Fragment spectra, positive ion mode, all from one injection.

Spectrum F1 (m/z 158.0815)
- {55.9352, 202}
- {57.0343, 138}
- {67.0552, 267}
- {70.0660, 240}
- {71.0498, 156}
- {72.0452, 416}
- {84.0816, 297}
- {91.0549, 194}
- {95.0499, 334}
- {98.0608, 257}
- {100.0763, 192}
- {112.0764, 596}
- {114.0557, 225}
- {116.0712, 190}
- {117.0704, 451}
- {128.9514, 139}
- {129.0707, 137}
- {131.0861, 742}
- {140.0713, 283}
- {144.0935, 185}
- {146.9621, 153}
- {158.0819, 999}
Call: Likely formula C7H11NO3 ([M+H]+, ion C7H12NO3+). Confidence 0.75. RT = 12.6 min.
Fragment ions: 158.0819 = C7H12NO3+ (precursor); 140.0713 = C7H10NO2+ (H2O lost); 116.0712 = C5H10NO2+ (C2H2O lost); 114.0557 = C5H8NO2+ (C2H4O lost); 112.0764 = C6H10NO+ (CH2O2 lost); 100.0763 = C5H10NO+ (C2H2O2 lost); 98.0608 = C5H8NO+ (C2H4O2 lost); 95.0499 = C6H7O+ (CH5NO2 lost); 84.0816 = C5H10N+ (C2H2O3 lost); 72.0452 = C3H6NO+ (C4H6O2 lost); 71.0498 = C4H7O+ (C3H5NO2 lost); 70.0660 = C4H8N+ (C3H4O3 lost); 67.0552 = C5H7+ (C2H5NO3 lost); 57.0343 = C3H5O+

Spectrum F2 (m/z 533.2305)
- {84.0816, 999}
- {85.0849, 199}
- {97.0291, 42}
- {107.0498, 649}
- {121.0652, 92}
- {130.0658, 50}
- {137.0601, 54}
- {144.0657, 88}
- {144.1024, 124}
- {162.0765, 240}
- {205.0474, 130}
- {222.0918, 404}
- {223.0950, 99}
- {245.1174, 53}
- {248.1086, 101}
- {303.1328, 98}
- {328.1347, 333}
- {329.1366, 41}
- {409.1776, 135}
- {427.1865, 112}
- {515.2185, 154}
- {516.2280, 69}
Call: Fragments with one fitting formula: 144.1024 C7H14NO2+, 130.0658 C9H8N+, 121.0652 C8H9O+, 107.0498 C7H7O+, 84.0816 C5H10N+. Possible markers: 84.0816 (lysine or pipecolate immonium). RT = 12.6 min

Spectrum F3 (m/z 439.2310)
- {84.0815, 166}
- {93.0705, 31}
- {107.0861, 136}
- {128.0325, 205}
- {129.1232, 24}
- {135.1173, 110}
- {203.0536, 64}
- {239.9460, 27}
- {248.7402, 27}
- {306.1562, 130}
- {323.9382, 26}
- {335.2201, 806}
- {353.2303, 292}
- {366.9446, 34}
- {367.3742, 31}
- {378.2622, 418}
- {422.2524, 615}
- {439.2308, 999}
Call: Fragments with one fitting formula: 135.1173 C10H15+, 107.0861 C8H11+, 84.0815 C5H10N+. Possible markers: 84.0815 (lysine or pipecolate immonium). RT = 12.6 min

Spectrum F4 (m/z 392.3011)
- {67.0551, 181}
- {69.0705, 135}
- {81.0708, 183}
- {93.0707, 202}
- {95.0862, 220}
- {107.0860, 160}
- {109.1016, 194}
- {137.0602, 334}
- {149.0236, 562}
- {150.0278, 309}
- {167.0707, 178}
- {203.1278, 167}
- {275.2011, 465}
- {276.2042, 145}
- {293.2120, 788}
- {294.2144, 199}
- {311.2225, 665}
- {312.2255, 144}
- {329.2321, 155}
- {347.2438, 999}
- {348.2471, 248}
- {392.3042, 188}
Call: Tentative composition C20H42NO6+. Confidence 0.59. RT = 12.7 min.
Fragment ions: 392.3042 = C20H42NO6+ (precursor); 347.2438 = C18H35O6+ (C2H7N lost); 311.2225 = C18H31O4+ (C2H11NO2 lost); 293.2120 = C18H29O3+ (C2H13NO3 lost); 167.0707 = C9H11O3+; 137.0602 = C8H9O2+; 109.1016 = C8H13+; 107.0860 = C8H11+; 95.0862 = C7H11+; 93.0707 = C7H9+; 81.0708 = C6H9+; 69.0705 = C5H9+; 67.0551 = C5H7+

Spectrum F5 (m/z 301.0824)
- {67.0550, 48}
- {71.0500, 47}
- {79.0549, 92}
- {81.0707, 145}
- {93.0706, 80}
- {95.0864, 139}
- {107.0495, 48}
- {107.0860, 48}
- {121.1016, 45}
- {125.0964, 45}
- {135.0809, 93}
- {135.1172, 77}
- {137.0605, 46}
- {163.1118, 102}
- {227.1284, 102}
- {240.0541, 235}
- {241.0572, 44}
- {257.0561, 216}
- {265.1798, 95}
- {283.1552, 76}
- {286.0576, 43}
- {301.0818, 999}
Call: Likely formula C15H12N2O5 ([M+H]+, ion C15H13N2O5+). RT = 12.7 min

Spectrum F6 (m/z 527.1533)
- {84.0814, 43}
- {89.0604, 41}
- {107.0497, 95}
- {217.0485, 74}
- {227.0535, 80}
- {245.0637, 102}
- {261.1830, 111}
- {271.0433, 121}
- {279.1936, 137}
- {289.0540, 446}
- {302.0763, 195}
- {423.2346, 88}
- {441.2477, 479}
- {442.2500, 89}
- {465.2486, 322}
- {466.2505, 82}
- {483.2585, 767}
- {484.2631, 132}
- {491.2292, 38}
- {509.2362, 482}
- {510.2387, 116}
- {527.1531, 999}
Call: Tentative composition C25H28NaO11+. Another ion of the same compound would help confirm this. RT = 12.7 min

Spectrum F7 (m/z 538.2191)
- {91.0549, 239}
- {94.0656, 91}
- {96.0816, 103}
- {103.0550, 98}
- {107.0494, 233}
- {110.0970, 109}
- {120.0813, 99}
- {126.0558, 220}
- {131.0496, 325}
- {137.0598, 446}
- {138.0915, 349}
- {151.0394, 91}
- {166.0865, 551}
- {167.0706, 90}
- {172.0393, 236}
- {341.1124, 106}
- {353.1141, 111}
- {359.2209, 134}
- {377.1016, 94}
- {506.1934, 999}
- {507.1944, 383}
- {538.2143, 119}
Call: Likely formula C28H31N3O8 ([M+H]+, ion C28H32N3O8+). A better scan would help confirm this. Confidence 0.88. RT = 12.7 min.
Fragment ions: 506.1934 = C27H28N3O7+ (CH4O lost); 353.1141 = C19H17N2O5+; 341.1124 = C15H19NO8+•; 172.0393 = C10H6NO2+; 167.0706 = C9H11O3+; 166.0865 = C9H12NO2+; 151.0394 = C8H7O3+; 138.0915 = C8H12NO+; 137.0598 = C8H9O2+; 131.0496 = C9H7O+; 126.0558 = C6H8NO2+; 120.0813 = C8H10N+; 110.0970 = C7H12N+; 107.0494 = C7H7O+; 103.0550 = C8H7+; 96.0816 = C6H10N+; 94.0656 = C6H8N+; 91.0549 = C7H7+

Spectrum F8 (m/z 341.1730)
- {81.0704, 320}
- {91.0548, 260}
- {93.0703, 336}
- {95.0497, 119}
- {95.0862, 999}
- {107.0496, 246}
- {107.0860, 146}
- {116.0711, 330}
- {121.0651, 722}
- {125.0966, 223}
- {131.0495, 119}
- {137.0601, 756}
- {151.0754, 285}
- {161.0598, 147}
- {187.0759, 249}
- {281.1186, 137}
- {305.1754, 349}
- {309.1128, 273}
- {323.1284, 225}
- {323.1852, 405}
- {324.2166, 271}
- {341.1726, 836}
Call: Tentative composition C16H30KO5+. Another ion of the same compound would help confirm this. Confidence 0.68. RT = 12.7 min.
Fragment ions: 341.1726 = C16H30KO5+ (precursor); 151.0754 = C9H11O2+; 137.0601 = C8H9O2+; 131.0495 = C9H7O+; 125.0966 = C8H13O+; 121.0651 = C8H9O+; 107.0860 = C8H11+; 107.0496 = C7H7O+; 95.0862 = C7H11+; 95.0497 = C6H7O+; 93.0703 = C7H9+; 91.0548 = C7H7+; 81.0704 = C6H9+

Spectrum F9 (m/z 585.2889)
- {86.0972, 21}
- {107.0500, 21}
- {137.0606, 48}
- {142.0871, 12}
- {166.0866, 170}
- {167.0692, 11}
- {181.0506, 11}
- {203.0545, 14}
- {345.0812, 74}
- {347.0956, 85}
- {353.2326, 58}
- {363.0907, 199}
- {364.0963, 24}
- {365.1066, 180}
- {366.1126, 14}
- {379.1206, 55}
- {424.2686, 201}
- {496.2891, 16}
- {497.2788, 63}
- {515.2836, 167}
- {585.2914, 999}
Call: Fragments with one fitting formula: 142.0871 C7H12NO2+, 137.0606 C8H9O2+, 107.0500 C7H7O+, 86.0972 C5H12N+. RT = 12.7 min

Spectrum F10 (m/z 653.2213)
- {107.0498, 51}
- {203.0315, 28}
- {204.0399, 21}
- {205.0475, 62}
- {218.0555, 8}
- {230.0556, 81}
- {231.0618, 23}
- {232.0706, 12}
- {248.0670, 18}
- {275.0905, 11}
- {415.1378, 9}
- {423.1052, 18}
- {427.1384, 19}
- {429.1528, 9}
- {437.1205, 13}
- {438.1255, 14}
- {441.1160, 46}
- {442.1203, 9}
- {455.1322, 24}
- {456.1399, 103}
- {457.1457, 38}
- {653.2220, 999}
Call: Likely formula C32H38O13 ([M+Na]+, ion C32H38NaO13+). RT = 12.8 min

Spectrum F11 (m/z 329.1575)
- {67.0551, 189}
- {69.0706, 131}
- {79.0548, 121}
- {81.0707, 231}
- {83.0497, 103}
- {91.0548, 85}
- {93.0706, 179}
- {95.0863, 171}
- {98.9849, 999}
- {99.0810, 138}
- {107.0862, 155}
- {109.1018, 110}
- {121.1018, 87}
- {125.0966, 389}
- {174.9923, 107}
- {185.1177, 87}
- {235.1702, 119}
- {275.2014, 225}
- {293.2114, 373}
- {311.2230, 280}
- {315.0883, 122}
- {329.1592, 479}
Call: Tentative composition C14H26NaO7+. The call may need more than this one scan. Confidence 0.51. RT = 12.8 min.
Fragment ions: 329.1592 = C14H26NaO7+ (precursor); 185.1177 = C10H17O3+; 125.0966 = C8H13O+; 121.1018 = C9H13+; 109.1018 = C8H13+; 107.0862 = C8H11+; 99.0810 = C6H11O+; 95.0863 = C7H11+; 93.0706 = C7H9+; 91.0548 = C7H7+; 83.0497 = C5H7O+; 81.0707 = C6H9+; 79.0548 = C6H7+; 69.0706 = C5H9+; 67.0551 = C5H7+

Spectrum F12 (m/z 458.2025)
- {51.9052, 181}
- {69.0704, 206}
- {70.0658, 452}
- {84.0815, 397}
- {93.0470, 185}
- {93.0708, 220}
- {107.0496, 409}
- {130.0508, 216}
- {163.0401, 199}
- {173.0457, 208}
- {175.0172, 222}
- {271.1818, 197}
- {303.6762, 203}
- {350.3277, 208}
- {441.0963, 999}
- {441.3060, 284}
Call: Fragments with one fitting formula: 173.0457 C7H9O5+, 130.0508 C5H8NO3+, 107.0496 C7H7O+, 93.0708 C7H9+, 84.0815 C5H10N+, 70.0658 C4H8N+, 69.0704 C5H9+. Possible markers: 84.0815 (lysine or pipecolate immonium), 70.0658 (proline immonium). RT = 12.8 min

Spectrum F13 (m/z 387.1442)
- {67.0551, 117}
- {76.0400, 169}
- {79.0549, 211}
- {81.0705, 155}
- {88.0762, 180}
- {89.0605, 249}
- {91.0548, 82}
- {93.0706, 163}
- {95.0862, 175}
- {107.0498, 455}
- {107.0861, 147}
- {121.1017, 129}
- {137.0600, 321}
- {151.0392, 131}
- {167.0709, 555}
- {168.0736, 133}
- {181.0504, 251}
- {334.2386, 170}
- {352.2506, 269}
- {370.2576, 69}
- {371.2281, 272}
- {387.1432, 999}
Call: Fragments with one fitting formula: 121.1017 C9H13+, 107.0861 C8H11+, 107.0498 C7H7O+, 95.0862 C7H11+, 93.0706 C7H9+, 91.0548 C7H7+, 89.0605 C4H9O2+, 88.0762 C4H10NO+, 81.0705 C6H9+, 79.0549 C6H7+, 76.0400 C2H6NO2+, 67.0551 C5H7+. Possible markers: 89.0605 (polyethylene glycol unit). RT = 12.8 min

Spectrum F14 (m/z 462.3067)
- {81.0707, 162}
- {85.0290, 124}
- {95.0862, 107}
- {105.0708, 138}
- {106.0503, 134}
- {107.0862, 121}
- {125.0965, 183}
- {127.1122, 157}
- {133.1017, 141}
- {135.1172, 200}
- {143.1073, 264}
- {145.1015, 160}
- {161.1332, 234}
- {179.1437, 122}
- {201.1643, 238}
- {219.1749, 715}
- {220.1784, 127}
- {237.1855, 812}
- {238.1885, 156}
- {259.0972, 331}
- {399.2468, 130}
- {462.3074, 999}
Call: Fragments with one fitting formula: 161.1332 C12H17+, 143.1073 C8H15O2+, 135.1172 C10H15+, 133.1017 C10H13+, 127.1122 C8H15O+, 125.0965 C8H13O+, 107.0862 C8H11+, 106.0503 C3H8NO3+, 105.0708 C8H9+, 95.0862 C7H11+, 85.0290 C4H5O2+, 81.0707 C6H9+. RT = 12.8 min

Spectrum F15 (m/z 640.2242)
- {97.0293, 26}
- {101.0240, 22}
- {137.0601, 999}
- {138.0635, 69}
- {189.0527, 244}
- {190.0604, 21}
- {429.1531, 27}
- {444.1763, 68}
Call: Likely formula C29H34O15 ([M+NH4]+, ion C29H38NO15+). Another ion of the same compound would help confirm this. Confidence 0.89. RT = 12.8 min.
Fragment ions: 137.0601 = C8H9O2+

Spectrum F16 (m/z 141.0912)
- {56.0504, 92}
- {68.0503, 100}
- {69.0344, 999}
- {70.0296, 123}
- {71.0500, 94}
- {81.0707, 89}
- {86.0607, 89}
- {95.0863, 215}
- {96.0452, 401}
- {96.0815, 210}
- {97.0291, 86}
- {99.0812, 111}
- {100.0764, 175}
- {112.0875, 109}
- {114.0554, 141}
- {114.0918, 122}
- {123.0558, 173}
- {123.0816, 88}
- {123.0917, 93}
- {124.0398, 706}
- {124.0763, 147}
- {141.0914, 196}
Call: Composition C8H13O2+; not identified further. RT = 12.8 min

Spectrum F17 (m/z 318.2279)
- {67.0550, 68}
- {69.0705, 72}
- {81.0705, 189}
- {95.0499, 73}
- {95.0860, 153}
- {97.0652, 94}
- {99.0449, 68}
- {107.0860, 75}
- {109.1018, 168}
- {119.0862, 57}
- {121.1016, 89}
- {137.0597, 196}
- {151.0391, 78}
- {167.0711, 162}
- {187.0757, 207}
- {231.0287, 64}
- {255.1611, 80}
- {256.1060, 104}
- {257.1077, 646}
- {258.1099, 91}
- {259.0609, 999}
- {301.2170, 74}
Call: Tentative composition C16H32NO5+. Another ion of the same compound would help confirm this. Much of the strong signal is not assigned to this ion. RT = 12.8 min

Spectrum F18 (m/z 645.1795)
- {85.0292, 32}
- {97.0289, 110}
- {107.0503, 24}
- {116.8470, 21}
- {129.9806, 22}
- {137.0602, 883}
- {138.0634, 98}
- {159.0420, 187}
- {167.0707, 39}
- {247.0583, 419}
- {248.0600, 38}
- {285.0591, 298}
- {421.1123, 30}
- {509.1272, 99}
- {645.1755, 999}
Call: Fragments with one fitting formula: 97.0289 C5H5O2+. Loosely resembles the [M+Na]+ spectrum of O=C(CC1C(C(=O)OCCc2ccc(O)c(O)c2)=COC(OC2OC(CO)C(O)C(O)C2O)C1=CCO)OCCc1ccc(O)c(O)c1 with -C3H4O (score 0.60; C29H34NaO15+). RT = 12.8 min

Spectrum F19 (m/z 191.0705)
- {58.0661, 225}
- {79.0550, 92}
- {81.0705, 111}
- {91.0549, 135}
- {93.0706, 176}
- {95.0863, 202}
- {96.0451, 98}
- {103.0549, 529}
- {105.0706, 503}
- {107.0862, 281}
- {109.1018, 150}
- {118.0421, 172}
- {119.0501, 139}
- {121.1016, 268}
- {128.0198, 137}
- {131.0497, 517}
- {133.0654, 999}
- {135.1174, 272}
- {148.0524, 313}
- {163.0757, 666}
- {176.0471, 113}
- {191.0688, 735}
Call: Losses from the precursor: CO to 163.0757, C2H4O2 to 131.0497, C3H2O3 to 105.0706. Fragments with one fitting formula: 107.0862 C8H11+, 105.0706 C8H9+, 103.0549 C8H7+, 96.0451 C5H6NO+, 95.0863 C7H11+, 93.0706 C7H9+, 91.0549 C7H7+, 81.0705 C6H9+, 79.0550 C6H7+. RT = 12.8 min

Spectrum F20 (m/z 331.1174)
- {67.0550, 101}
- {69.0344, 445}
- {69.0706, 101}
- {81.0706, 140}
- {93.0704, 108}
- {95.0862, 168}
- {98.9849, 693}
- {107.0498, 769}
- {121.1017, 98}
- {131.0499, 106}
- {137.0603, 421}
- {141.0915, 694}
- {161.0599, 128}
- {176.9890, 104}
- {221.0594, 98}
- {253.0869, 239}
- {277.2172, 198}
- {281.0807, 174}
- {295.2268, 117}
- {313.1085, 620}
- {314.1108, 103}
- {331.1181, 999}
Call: Losses from the precursor: H2O to 313.1085. Fragments with one fitting formula: 141.0915 C8H13O2+, 121.1017 C9H13+, 107.0498 C7H7O+, 95.0862 C7H11+, 93.0704 C7H9+, 81.0706 C6H9+, 69.0706 C5H9+, 67.0550 C5H7+. RT = 12.8 min

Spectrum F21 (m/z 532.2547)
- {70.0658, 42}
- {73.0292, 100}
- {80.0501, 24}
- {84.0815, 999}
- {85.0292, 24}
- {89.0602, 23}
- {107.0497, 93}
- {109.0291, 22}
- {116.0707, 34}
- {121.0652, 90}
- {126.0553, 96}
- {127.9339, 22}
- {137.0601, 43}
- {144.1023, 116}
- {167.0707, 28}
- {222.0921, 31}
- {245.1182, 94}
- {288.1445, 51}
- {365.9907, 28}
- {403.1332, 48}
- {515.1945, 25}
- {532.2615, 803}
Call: Tentative formulas, best first: C28H38NO9+ 0.64. Under C28H38NO9+: assigned ions: 245.1182 C15H17O3+, 137.0601 C8H9O2+, 121.0652 C8H9O+, 107.0497 C7H7O+, 73.0292 C3H5O2+. RT = 12.8 min

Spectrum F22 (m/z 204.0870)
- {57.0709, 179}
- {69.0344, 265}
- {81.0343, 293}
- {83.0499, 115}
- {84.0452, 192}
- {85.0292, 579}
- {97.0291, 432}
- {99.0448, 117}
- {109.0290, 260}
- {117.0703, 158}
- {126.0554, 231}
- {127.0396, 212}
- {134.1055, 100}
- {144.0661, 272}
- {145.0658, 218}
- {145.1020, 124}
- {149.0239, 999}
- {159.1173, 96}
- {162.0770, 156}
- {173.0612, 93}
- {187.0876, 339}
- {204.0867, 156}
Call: Tentative composition C8H14NO5+. Confidence 0.79. RT = 12.9 min.
Fragment ions: 204.0867 = C8H14NO5+ (precursor); 162.0770 = C6H12NO4+ (C2H2O lost); 144.0661 = C6H10NO3+ (C2H4O2 lost); 127.0396 = C6H7O3+ (C2H7NO2 lost); 126.0554 = C6H8NO2+ (C2H6O3 lost); 109.0290 = C6H5O2+ (C2H9NO3 lost); 99.0448 = C5H7O2+; 97.0291 = C5H5O2+; 85.0292 = C4H5O2+; 84.0452 = C4H6NO+; 83.0499 = C5H7O+; 81.0343 = C5H5O+; 69.0344 = C4H5O+; 57.0709 = C4H9+
Chance of each structure for C8H15NO6 [M+H-H2O]+: 0.18 N-Acetyl-glucopyranosylamine, CC(=O)NC1OC(CO)C(O)C(O)C1O; 0.82 something else

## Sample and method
Organism or sample type: Cyrtopodium glutiniferum
Instrument: Q Exactive Plus
Preparation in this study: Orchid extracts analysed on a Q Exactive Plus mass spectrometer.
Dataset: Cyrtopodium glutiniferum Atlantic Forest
